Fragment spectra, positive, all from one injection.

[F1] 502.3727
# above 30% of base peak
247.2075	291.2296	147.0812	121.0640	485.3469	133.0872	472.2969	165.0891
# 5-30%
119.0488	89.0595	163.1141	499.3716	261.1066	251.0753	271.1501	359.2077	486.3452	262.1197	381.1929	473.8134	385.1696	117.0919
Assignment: Ion C27H52NO7+, likely [M+NH4]+ of C27H48O7; structure open. It comes off at 7.4 min.

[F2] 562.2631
# above 30% of base peak
149.0594 [C9H9O2+]	163.0748 [C10H11O2+]
# 5-30%
105.0335 [C7H5O+]	193.0850 [C11H13O3+]	365.1599 [C19H25O7+]	164.0792	127.0744 [C7H11O2+]	150.0635
# below 5%
366.1657	106.0364	333.1833	560.3504	165.0919	189.1109	307.1193	133.0892	375.1972	221.1144	199.0907	291.2367	155.0730	337.1088
Assignment: Ion C29H40NO10+, likely [M+NH4]+ of C29H36O10; structure open. Estimated probability 0.89. It comes off at 7.4 min.

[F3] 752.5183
# above 30% of base peak
752.5191 [C42H75NO8P+ (precursor)]
# below 5%
337.1024 [C13H22O8P+]	133.0849	750.4473	748.5636	365.1775	177.1124
Assignment: Best ion formula, uncertain: C42H75NO8P+. A better scan would help confirm this. Estimated probability 0.80. It comes off at 7.5 min.

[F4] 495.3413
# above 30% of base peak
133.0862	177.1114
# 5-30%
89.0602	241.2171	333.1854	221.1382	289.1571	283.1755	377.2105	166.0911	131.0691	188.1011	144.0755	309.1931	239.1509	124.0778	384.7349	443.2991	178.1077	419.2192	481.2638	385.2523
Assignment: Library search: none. No confident formula. Small ions: 144.0755 C5H10N3O2+, 133.0862 C6H13O3+, 89.0602 C4H9O2+. Commonly read as 133.0862 (polyethylene glycol unit), 89.0602 (polyethylene glycol unit), though other structures fit. It comes off at 7.4 min.

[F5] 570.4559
# above 30% of base peak
133.0858 [C6H13O3+]	567.2194	89.0598 [C4H9O2+]	347.1086	177.1124 [C8H17O4+]	553.4291 [C29H61O9+ (loss of NH3)]
# 5-30%
568.2238	327.1986	570.4554 [C29H64NO9+ (precursor)]	446.1942	371.2303	178.1197	221.1354	445.1862	348.1127	271.2647	239.1463	149.0561	568.3675	87.0446 [C4H7O2+]	315.2894	134.0893
Assignment: Ion C29H64NO9+, likely [M+NH4]+ of C29H60O9; structure open. A better scan would help confirm this. Estimated probability 0.70. It comes off at 7.4 min.
Ranked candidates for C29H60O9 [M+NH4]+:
- CCCCCCCCCCCCCOCCOCCOCCOCCOCCOCCOCCOCCO: 0.11
- not listed: 0.89

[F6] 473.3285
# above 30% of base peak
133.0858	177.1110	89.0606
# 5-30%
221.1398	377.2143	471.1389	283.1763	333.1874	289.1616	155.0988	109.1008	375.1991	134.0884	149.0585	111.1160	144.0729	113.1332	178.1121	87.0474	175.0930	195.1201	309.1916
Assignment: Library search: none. No confident formula. Small ions: 133.0858 C6H13O3+, 111.1160 C8H15+, 109.1008 C8H13+. Commonly read as 133.0858 (polyethylene glycol unit), though other structures fit. It comes off at 7.4 min.

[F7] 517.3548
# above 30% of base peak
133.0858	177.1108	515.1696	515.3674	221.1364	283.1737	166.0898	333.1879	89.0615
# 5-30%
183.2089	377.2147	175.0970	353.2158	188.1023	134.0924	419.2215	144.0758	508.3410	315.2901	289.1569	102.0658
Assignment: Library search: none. No confident formula. Small ions: 144.0758 C5H10N3O2+, 133.0858 C6H13O3+, 102.0658 C3H8N3O+. Commonly read as 133.0858 (polyethylene glycol unit), though other structures fit. It comes off at 7.4 min.

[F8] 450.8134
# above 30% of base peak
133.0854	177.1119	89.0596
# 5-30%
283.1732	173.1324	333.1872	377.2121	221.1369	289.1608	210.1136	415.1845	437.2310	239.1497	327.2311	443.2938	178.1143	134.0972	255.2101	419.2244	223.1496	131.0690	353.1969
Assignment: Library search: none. No confident formula. Small ions: 173.1324 C13H17+, 89.0596 C4H9O2+. Commonly read as 89.0596 (polyethylene glycol unit), though other structures fit. It comes off at 7.4 min.

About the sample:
Source: Homo sapiens
Instrument: maXis
Study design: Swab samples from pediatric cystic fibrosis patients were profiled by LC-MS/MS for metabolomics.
Run details: clinical group: pediatric cystic fibrosis; method: maXis LC-MS/MS
Data set: Pediatric CF samples
